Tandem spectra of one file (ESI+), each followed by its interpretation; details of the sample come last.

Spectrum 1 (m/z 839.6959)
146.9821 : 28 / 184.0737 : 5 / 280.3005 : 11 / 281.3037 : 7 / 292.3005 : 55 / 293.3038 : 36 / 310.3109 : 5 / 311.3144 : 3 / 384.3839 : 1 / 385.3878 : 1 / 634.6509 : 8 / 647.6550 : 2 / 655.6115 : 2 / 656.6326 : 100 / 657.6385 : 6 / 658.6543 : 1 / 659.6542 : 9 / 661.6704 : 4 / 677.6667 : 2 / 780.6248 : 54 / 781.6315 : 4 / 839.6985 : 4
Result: Tentatively the lipid SM 42:0;O2 (C47H97N2O6P, [M+Na]+). Estimated probability 0.59. Eluted at 3866 s.
Fragment ions: 839.6985 = precursor | 780.6248 = C44H88NNaO6P+ | 634.6509 = C42H84NO2+ | 310.3109 = C20H40NO+ | 292.3005 = C20H38N+ | 280.3005 = C19H38N+ | 146.9821 = C2H5NaO4P+

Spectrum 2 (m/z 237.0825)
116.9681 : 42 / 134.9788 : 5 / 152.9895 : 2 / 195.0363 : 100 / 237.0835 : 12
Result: Likely calcium adduct ion: CaC8H21O3S+. Estimated probability 0.93. Eluted at 3874 s.

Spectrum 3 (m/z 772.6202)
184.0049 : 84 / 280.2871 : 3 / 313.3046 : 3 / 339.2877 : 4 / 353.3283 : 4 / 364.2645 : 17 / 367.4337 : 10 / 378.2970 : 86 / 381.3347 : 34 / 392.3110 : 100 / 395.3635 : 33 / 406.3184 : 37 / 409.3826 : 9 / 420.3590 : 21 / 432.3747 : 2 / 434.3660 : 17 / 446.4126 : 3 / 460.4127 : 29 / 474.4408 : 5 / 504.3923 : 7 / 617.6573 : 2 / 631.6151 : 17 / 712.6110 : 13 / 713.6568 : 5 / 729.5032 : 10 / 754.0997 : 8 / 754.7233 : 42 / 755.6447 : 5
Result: Best ion formula, uncertain: C44H87NO7P+. This scan alone may not settle the call. Eluted at 3842 s.

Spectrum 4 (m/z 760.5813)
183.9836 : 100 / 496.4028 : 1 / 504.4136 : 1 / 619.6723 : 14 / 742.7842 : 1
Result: Best ion formula, uncertain: C42H83NO8P+. This scan alone may not settle the call. Some main peaks are unassigned, so the spectrum may be mixed. Eluted at 3856 s.

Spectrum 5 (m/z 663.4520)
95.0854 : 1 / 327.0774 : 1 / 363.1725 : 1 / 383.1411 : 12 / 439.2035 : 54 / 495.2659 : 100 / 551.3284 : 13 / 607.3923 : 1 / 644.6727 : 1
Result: [M+H]+ of C42H63O4P; probably Tris(2,4-di-tert-butylphenyl)phosphate, CC(C)(C)c1ccc(OP(=O)(Oc2ccc(C(C)(C)C)cc2C(C)(C)C)Oc2ccc(C(C)(C)C)cc2C(C)(C)C)c(C(C)(C)C)c1 or a near isomer. Likely class: Organic phosphoric acids and derivatives. Estimated probability 0.83. Eluted at 3882 s.
Fragment ions: 551.3284 = C34H48O4P+ | 495.2659 = C30H40O4P+ | 439.2035 = C26H32O4P+ | 383.1411 = C22H24O4P+
Chance of each structure for C42H63O4P [M+H]+: Tris(2,4-di-tert-butylphenyl)phosphate, CC(C)(C)c1ccc(OP(=O)(Oc2ccc(C(C)(C)C)cc2C(C)(C)C)Oc2ccc(C(C)(C)C)cc2C(C)(C)C)c(C(C)(C)C)c1, p=43% | tris(3,5-ditert-butylphenyl) phosphate, CC(C)(C)c1cc(OP(=O)(Oc2cc(C(C)(C)C)cc(C(C)(C)C)c2)Oc2cc(C(C)(C)C)cc(C(C)(C)C)c2)cc(C(C)(C)C)c1, p=3% | none of these, p=54%

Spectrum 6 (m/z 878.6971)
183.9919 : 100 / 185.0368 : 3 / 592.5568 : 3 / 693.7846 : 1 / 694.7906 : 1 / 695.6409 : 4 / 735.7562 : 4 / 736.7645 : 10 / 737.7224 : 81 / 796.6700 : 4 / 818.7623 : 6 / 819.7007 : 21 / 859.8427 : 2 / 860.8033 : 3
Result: Best ion formula, uncertain: C52H97NO7P+. Likely class: Glycerophospholipids. Another ion of the same compound would help confirm this. Estimated probability 0.90. Eluted at 3840 s.
Fragment ions: 819.7007 = C51H96O5P+ | 183.9919 = C7H5O4P+•

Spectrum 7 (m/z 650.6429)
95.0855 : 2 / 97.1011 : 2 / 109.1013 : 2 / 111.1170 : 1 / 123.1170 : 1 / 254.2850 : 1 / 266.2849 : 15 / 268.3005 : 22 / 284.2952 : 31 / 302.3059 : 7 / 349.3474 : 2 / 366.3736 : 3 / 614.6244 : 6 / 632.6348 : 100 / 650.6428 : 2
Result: Tentatively the lipid Cer 42:1;O2 (C42H83NO3, [M+H]+). Estimated probability 0.67. Eluted at 3865 s.
Fragment ions: 650.6428 = precursor | 632.6348 = C42H82NO2+ | 614.6244 = C42H80NO+ | 302.3059 = C18H40NO2+ | 284.2952 = C18H38NO+ | 268.3005 = C18H38N+ | 266.2849 = C18H36N+

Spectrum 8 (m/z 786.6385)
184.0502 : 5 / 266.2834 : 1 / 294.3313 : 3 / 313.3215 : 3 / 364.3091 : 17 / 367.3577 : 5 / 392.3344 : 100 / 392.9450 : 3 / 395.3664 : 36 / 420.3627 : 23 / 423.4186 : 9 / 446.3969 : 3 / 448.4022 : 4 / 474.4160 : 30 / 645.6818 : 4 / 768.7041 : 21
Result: The ion is C45H89NO7P+. This scan alone may not settle the call. Eluted at 3895 s.

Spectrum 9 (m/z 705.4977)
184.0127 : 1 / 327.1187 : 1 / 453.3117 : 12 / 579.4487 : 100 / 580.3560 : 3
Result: Best ion formula, uncertain: C45H70O4P+. This scan alone may not settle the call. Eluted at 3890 s.

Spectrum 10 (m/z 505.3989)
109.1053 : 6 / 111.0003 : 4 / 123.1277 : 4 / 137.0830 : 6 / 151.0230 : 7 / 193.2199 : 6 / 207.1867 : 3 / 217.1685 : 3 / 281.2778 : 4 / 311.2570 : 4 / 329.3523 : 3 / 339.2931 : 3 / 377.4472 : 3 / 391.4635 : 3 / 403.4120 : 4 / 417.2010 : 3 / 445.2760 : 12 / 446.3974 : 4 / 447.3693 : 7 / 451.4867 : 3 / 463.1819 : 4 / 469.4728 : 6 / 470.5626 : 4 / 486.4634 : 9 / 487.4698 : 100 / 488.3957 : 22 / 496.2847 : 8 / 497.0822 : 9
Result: Best ion formula, uncertain: C30H53N2O4+. This scan alone may not settle the call. Eluted at 3884 s.

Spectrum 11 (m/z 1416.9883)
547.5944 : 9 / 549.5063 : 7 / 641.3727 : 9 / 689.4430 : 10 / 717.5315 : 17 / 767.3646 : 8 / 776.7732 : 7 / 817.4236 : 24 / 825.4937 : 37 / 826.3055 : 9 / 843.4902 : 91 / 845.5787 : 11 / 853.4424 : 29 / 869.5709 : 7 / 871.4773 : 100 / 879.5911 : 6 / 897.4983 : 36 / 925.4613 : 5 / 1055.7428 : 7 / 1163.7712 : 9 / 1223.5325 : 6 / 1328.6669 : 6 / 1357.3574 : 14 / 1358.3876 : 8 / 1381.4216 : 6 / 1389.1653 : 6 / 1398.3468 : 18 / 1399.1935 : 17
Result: Best ion formula, uncertain: C77H144NO17P2+. Some main peaks are unassigned, so the spectrum may be mixed. Eluted at 3894 s.

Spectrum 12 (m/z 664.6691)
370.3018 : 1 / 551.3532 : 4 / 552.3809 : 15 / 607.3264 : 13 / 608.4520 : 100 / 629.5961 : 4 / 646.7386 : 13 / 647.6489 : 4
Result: Likely inorganic or metal-containing ion. This scan alone may not settle the call. Estimated probability 0.78. Eluted at 3851 s.

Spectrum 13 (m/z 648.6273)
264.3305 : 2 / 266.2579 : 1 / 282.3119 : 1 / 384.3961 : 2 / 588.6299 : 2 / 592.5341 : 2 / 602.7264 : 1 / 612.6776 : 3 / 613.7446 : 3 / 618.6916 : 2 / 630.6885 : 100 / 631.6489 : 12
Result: The ion is C42H82NO3+. This scan alone may not settle the call. Some main peaks are unassigned, so the spectrum may be mixed. Eluted at 3830 s.

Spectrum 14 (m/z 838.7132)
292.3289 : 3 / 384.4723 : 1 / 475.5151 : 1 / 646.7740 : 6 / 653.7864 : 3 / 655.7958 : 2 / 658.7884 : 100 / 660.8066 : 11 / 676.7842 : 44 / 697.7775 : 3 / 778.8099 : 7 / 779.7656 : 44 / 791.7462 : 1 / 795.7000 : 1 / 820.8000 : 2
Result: The ion is C50H96NO8+. This scan alone may not settle the call. Some main peaks are unassigned, so the spectrum may be mixed. Eluted at 3886 s.

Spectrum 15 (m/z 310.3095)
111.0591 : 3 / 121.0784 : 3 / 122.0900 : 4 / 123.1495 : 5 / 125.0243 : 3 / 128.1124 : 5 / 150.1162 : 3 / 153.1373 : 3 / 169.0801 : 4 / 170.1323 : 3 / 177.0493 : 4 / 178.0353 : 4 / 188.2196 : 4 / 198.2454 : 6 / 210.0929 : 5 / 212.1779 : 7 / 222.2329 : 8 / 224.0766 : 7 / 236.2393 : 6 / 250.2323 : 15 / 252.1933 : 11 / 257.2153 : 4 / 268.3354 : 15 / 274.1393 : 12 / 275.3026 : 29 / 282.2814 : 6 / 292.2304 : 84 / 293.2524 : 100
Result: Best ion formula, uncertain: C20H40NO+. Eluted at 3834 s.

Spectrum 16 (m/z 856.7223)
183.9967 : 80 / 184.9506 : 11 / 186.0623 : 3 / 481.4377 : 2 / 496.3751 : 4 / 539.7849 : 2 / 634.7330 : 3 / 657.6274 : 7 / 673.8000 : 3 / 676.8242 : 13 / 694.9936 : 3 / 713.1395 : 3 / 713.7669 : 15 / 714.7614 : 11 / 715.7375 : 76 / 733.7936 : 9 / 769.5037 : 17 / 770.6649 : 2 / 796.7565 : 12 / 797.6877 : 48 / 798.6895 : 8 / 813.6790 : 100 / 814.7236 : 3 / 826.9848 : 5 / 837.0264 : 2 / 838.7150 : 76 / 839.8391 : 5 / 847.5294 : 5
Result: Tentatively the lipid HexCer 44:0;O4 (C50H99NO10, [M+H-H2O]+). Eluted at 3867 s.

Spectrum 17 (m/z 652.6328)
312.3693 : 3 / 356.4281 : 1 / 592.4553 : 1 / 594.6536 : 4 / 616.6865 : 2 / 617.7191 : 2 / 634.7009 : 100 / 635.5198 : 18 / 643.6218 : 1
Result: Likely inorganic or metal-containing ion. Estimated probability 0.65. Eluted at 3833 s.

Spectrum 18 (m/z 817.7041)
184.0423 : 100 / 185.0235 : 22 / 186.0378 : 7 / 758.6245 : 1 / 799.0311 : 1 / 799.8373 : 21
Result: Best ion formula, uncertain: C47H96N2O6P+. The selected precursor is its M+2 isotope peak. Eluted at 3846 s.

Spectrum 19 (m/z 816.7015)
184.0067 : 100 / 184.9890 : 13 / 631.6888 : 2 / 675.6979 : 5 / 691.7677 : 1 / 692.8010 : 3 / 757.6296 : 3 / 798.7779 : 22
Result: Best ion formula, uncertain: C47H96N2O6P+. The selected precursor is its M+1 isotope peak. Eluted at 3879 s.

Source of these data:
Organism: Homo sapiens
Mass spectrometer: LTQ Orbitrap Velos
Material: Calu-3 2B4 cells
Method: lipidomics, positive mode
Time: 0 hours
Treatment: mock infection
Dataset: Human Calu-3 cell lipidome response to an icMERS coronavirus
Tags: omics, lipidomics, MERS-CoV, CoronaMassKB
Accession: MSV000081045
